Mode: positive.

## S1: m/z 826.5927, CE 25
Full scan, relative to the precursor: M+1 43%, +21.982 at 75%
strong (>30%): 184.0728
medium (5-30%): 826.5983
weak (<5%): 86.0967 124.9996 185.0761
Ion formula probably C46H85NO9P+. Elutes at 6.5 min.
Peak formulas, by exact mass: m/z 826.5983 C46H85NO9P+ precursor | m/z 184.0728 C5H15NO4P+ | m/z 86.0967 C5H12N+

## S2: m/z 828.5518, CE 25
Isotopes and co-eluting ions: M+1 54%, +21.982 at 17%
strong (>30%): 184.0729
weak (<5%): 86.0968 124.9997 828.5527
Probably PC 40:9, C48H78NO8P, as [M+H]+. Elutes at 6.8 min.
Peak formulas, by exact mass: m/z 828.5527 C48H79NO8P+ precursor | m/z 184.0729 C5H15NO4P+ | m/z 86.0968 C5H12N+

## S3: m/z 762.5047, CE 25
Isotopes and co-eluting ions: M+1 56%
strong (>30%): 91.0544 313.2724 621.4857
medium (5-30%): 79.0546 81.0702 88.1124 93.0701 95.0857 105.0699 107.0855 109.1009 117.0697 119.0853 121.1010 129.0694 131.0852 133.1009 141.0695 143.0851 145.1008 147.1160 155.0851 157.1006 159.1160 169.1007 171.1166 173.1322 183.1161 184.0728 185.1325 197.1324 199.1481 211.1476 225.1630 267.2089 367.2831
The ion is C43H73NO8P+. Class: Glycerophospholipids. Elutes at 6.5 min.
Peak formulas, by exact mass: m/z 267.2089 C13H32O3P+ | m/z 211.1476 C16H19+ | m/z 199.1481 C15H19+ | m/z 197.1324 C15H17+ | m/z 185.1325 C14H17+ | m/z 184.0728 C5H15NO4P+ | m/z 173.1322 C13H17+ | m/z 171.1166 C13H15+ | m/z 169.1007 C13H13+ | m/z 157.1006 C12H13+ | m/z 155.0851 C12H11+ | m/z 145.1008 C11H13+ | m/z 143.0851 C11H11+ | m/z 141.0695 C11H9+ | m/z 133.1009 C10H13+ | m/z 131.0852 C10H11+ | m/z 129.0694 C10H9+ | m/z 121.1010 C9H13+ | m/z 119.0853 C9H11+ | m/z 117.0697 C9H9+ | m/z 109.1009 C8H13+ | m/z 107.0855 C8H11+ | m/z 105.0699 C8H9+ | m/z 95.0857 C7H11+ | m/z 93.0701 C7H9+ | m/z 91.0544 C7H7+ | m/z 88.1124 C5H14N+ | m/z 81.0702 C6H9+ | m/z 79.0546 C6H7+

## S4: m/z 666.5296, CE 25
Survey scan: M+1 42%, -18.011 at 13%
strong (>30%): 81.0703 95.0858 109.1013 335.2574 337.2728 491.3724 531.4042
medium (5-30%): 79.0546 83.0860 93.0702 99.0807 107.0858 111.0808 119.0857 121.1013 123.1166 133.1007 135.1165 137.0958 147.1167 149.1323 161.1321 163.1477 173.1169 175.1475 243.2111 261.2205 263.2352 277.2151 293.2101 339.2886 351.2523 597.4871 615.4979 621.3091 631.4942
Ion formula probably C39H72NO7+. Elutes at 6.8 min.
Peak formulas, by exact mass: m/z 631.4942 C39H67O6+ (H2O + NH3 lost) | m/z 491.3724 C30H51O5+ (C9H21NO2 lost) | m/z 351.2523 C21H35O4+ | m/z 339.2886 C21H39O3+ | m/z 337.2728 C21H37O3+ | m/z 335.2574 C21H35O3+ | m/z 243.2111 C18H27+ | m/z 175.1475 C13H19+ | m/z 173.1169 C9H17O3+ | m/z 163.1477 C12H19+ | m/z 161.1321 C12H17+ | m/z 149.1323 C11H17+ | m/z 147.1167 C11H15+ | m/z 137.0958 C9H13O+ | m/z 135.1165 C10H15+ | m/z 133.1007 C10H13+ | m/z 123.1166 C9H15+ | m/z 121.1013 C9H13+ | m/z 119.0857 C9H11+ | m/z 111.0808 C7H11O+ | m/z 109.1013 C8H13+ | m/z 107.0858 C8H11+ | m/z 99.0807 C6H11O+ | m/z 95.0858 C7H11+ | m/z 93.0702 C7H9+ | m/z 83.0860 C6H11+ | m/z 81.0703 C6H9+ | m/z 79.0546 C6H7+

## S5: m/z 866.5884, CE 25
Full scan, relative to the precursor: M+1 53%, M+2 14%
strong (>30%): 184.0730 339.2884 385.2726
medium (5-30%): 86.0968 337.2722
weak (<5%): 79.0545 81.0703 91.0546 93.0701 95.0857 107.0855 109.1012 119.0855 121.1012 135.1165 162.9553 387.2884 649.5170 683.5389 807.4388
Ion formula probably C48H85NO10P+. Class: Glycerophospholipids. Elutes at 6.8 min.
Peak formulas, by exact mass: m/z 184.0730 C5H15NO4P+ | m/z 95.0857 C7H11+ | m/z 86.0968 C5H12N+ | m/z 81.0703 C6H9+

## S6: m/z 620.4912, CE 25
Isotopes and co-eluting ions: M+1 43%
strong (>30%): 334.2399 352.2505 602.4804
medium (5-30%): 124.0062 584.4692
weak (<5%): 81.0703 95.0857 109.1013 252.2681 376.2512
The ion is C34H70NO6S+. Elutes at 6.5 min.

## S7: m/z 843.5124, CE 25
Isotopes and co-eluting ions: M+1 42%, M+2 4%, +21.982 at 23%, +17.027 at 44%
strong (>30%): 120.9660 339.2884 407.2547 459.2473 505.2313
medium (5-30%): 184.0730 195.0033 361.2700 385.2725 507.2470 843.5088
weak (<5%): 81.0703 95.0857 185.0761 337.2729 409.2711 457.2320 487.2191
Ion formula probably C46H77NaO10P+. Elutes at 6.8 min.
Peak formulas, by exact mass: m/z 843.5088 C46H77NaO10P+ precursor | m/z 507.2470 C25H41NaO7P+ | m/z 505.2313 C25H39NaO7P+ | m/z 195.0033 C3H9NaO6P+ | m/z 184.0730 C9H12O4+•

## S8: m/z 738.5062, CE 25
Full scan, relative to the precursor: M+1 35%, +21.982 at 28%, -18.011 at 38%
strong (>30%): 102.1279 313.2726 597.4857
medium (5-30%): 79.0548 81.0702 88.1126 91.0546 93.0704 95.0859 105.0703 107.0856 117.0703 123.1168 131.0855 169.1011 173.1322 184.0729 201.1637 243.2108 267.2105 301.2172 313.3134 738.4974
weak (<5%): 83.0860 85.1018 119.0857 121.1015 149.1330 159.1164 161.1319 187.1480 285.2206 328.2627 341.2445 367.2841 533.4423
The ion is C41H73NO8P+. Elutes at 6.6 min.

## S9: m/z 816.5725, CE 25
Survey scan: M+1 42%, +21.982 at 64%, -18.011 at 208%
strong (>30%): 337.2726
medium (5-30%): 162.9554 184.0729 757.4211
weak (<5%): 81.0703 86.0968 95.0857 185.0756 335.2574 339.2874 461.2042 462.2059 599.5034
Ion formula probably C44H83NO10P+. This spectrum alone may not be enough to confirm it. Elutes at 6.5 min.

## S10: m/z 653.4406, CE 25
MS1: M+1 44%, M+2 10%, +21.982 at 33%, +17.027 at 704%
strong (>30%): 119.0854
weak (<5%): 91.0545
Ion formula probably C40H61O7+. This ion alone may not settle the call. Elutes at 6.7 min.
Peak formulas, by exact mass: m/z 119.0854 C9H11+

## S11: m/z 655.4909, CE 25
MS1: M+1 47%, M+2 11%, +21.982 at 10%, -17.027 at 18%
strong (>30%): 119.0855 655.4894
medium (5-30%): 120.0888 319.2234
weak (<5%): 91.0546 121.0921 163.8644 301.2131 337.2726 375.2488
Ion formula probably C39H68NaO6+. Elutes at 6.8 min.
Peak formulas, by exact mass: m/z 655.4894 C39H68NaO6+ precursor | m/z 337.2726 C19H38NaO3+ | m/z 119.0855 C9H11+

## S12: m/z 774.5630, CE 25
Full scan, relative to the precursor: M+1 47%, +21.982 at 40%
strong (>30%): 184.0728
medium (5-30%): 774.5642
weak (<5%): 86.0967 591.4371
Ion C42H81NO9P+, likely [M+H]+ of C42H80NO9P; structure open. Elutes at 6.6 min.
Peak formulas, by exact mass: m/z 774.5642 C42H81NO9P+ precursor | m/z 184.0728 C5H15NO4P+

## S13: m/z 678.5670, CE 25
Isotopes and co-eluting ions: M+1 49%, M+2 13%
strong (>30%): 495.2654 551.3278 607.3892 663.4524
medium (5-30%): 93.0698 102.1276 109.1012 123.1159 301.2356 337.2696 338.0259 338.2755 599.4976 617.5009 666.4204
Ion formula probably C41H76NO6+. Some main peaks are unassigned, so the spectrum may be mixed. Elutes at 6.8 min.

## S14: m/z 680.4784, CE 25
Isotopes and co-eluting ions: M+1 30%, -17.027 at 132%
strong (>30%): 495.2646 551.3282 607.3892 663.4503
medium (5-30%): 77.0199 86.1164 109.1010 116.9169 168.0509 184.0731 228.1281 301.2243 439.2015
Likely Tris(2,4-di-tert-butylphenyl)phosphate, CC(C)(C)c1ccc(OP(=O)(Oc2ccc(C(C)(C)C)cc2C(C)(C)C)Oc2ccc(C(C)(C)C)cc2C(C)(C)C)c(C(C)(C)C)c1 or a close isomer (C42H63O4P, [M+NH4]+). Elutes at 6.5 min.
Peak formulas, by exact mass: m/z 551.3282 C34H48O4P+ (C8H19N lost) | m/z 495.2646 C30H40O4P+ (C12H27N lost) | m/z 184.0731 C5H15NO4P+ | m/z 109.1010 C8H13+
Chance of each structure for C42H63O4P [M+NH4]+: 0.35 Tris(2,4-di-tert-butylphenyl)phosphate, CC(C)(C)c1ccc(OP(=O)(Oc2ccc(C(C)(C)C)cc2C(C)(C)C)Oc2ccc(C(C)(C)C)cc2C(C)(C)C)c(C(C)(C)C)c1 | 0.04 tris(3,5-ditert-butylphenyl) phosphate, CC(C)(C)c1cc(OP(=O)(Oc2cc(C(C)(C)C)cc(C(C)(C)C)c2)Oc2cc(C(C)(C)C)cc(C(C)(C)C)c2)cc(C(C)(C)C)c1 | 0.61 none of these

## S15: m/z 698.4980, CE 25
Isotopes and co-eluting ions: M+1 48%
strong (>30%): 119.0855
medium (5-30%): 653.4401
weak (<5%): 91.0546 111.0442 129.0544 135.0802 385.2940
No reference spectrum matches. Candidate ion formulas, none certain: C42H68NO7+ (100% of fragment height). The first would be C42H67NO7 as [M+H]+. Assuming C42H68NO7+: fragments: 653.4401 C40H61O7+, 129.0544 C6H9O3+, 119.0855 C9H11+. Elutes at 6.8 min.

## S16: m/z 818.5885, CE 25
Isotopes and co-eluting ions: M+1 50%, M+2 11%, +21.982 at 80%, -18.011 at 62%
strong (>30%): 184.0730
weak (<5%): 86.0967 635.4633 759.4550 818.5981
Tentatively the lipid PC 36:2;O2 (C44H84NO10P, [M+H]+). Elutes at 6.7 min.
Peak formulas, by exact mass: m/z 818.5981 C44H85NO10P+ precursor | m/z 635.4633 C34H68O8P+ (C10H17NO2 lost) | m/z 184.0730 C5H15NO4P+ | m/z 86.0967 C5H12N+

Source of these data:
Species: Mus musculus
MS platform: Thermo Q Exactive Plus Orbitrap
Study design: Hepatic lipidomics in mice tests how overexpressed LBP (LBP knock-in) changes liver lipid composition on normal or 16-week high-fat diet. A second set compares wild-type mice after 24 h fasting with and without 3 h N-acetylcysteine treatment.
Method: positive mode, reversed phase C18
Genotype: wild type
Treatment: 24 h fasting, no NAC
Material: liver
Sample: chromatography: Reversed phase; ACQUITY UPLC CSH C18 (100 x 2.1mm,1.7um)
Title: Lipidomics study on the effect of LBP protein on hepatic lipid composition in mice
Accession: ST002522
